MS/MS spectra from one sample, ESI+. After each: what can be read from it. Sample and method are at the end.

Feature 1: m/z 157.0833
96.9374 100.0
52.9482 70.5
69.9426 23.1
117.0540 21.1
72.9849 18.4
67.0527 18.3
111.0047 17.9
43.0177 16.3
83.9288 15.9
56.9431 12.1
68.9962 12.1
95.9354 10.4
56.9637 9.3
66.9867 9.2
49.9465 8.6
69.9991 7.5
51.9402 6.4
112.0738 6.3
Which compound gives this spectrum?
Likely inorganic or metal-containing ion. A better scan would help confirm this.

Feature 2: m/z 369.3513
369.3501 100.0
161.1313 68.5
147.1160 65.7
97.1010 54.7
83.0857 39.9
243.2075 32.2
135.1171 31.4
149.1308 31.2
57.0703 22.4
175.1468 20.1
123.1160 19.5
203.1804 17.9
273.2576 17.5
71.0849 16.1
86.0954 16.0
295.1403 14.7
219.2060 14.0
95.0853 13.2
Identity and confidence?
By mass alone: 161.1313 C12H17+, 147.1160 C11H15+, 135.1171 C10H15+, 123.1160 C9H15+, 97.1010 C7H13+, 95.0853 C7H11+, 86.0954 C5H12N+, 83.0857 C6H11+, 71.0849 C5H11+, 57.0703 C4H9+. Commonly read as 86.0954 (leucine or isoleucine immonium), though other structures fit. No formula scored well. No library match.

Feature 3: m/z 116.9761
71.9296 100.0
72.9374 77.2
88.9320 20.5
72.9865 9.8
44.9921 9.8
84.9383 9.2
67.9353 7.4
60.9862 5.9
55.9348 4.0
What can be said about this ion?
Likely inorganic or metal-containing ion.

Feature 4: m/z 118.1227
59.0734 100.0
58.0654 46.7 C3H8N+ loss of C3H8O
44.0503 26.0 C2H6N+ loss of C4H10O
72.0810 14.8 C4H10N+ loss of C2H6O
100.1124 11.3 C6H14N+ loss of H2O
45.0339 9.3 C2H5O+ loss of C4H11N
72.9364 6.8
91.0546 6.2
46.0659 5.5 C2H8N+ loss of C4H8O
118.1224 5.3 C6H16NO+ precursor
67.9344 4.0
76.9310 3.4
74.0966 3.4
71.9293 3.3
Annotation?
Likely N,N-Diethylethanolamine, CCN(CC)CCO (C6H15NO, [M+H]+). Class: Organonitrogen compounds.
Chance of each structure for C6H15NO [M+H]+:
  N,N-Diethylethanolamine, CCN(CC)CCO, p=0.78
  none of these, p=0.22

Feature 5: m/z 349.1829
349.1815 100.0 C12H25N6O6+ precursor
175.1180 28.8 C6H15N4O2+ loss of C6H10N2O4
331.1689 15.0
332.1547 14.0 C12H22N5O6+ loss of NH3
158.0914 12.8 C6H12N3O2+ loss of C6H13N3O4
175.0693 10.8
319.1676 10.6
314.1407 10.3
245.1239 9.0 C9H17N4O4+ loss of C3H8N2O2
112.0860 7.5 C5H10N3+
257.0973 6.8
116.0711 6.1 C5H10NO2+
271.1367 5.8 C6H19N6O6+ loss of C6H6
70.0640 5.5 C4H8N+
133.0963 5.2 C5H13N2O2+
147.0762 5.0 C5H11N2O3+
285.1101 5.0
165.0869 4.7
What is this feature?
Ion formula probably C12H25N6O6+.
Chance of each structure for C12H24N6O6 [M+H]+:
  Ser-Ser-Arg, NC(N)=NCCCC(NC(=O)C(CO)NC(=O)C(N)CO)C(=O)O, p=0.23
  none of these, p=0.77

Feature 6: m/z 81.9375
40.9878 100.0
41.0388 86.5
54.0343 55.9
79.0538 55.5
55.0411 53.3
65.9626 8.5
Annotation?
No formula scored well. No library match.

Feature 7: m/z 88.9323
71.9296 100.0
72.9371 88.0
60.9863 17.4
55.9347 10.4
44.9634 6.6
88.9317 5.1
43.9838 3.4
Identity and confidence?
Likely inorganic or metal-containing ion.

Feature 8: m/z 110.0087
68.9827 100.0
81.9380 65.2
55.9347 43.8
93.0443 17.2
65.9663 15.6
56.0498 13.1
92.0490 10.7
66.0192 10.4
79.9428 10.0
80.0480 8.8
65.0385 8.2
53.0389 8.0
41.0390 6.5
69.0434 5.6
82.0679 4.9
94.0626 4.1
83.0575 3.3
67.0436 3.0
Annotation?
Likely inorganic or metal-containing ion.

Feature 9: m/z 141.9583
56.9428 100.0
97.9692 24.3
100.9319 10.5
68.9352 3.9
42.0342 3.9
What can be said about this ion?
Likely inorganic or metal-containing ion.

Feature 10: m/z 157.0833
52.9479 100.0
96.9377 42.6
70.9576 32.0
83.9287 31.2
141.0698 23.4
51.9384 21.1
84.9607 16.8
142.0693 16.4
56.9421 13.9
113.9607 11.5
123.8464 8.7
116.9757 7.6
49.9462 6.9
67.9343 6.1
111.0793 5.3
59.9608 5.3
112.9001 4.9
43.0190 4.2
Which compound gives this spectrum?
Likely inorganic or metal-containing ion. A better scan would help confirm this.

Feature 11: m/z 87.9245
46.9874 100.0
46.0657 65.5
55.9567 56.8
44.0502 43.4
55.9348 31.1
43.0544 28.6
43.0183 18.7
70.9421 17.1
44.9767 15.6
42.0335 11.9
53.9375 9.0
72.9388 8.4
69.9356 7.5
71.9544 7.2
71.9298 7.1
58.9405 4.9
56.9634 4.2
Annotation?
Likely inorganic or metal-containing ion. A better scan would help confirm this.

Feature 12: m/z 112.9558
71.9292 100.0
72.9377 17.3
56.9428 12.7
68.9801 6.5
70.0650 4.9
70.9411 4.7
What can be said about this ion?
Likely inorganic or metal-containing ion.

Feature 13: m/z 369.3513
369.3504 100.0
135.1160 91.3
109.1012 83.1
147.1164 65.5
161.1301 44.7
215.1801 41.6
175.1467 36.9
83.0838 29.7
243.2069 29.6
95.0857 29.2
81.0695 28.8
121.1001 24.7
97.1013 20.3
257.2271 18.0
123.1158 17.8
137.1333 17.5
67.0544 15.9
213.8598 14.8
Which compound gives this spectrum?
By mass alone: 147.1164 C11H15+, 135.1160 C10H15+, 123.1158 C9H15+, 121.1001 C9H13+, 109.1012 C8H13+, 97.1013 C7H13+, 95.0857 C7H11+, 81.0695 C6H9+, 67.0544 C5H7+. No formula scored well. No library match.

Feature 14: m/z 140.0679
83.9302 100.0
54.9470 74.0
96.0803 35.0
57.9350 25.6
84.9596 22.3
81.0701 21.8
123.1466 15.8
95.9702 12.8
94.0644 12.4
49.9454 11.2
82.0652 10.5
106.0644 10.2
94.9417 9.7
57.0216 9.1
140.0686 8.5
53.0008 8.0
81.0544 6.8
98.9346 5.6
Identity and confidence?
Ion formula probably C5H11NNaO2+. This spectrum alone may not be enough to confirm it. Some main peaks are unassigned, so the spectrum may be mixed.

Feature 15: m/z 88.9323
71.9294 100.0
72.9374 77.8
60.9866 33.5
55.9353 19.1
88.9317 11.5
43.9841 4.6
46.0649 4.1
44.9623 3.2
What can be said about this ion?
Likely inorganic or metal-containing ion.

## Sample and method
Source: Homo sapiens
Mass spectrometer: 6545 Q-TOF LC/MS
Project: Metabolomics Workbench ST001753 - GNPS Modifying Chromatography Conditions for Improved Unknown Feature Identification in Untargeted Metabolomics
Keywords: GNPS
Accession: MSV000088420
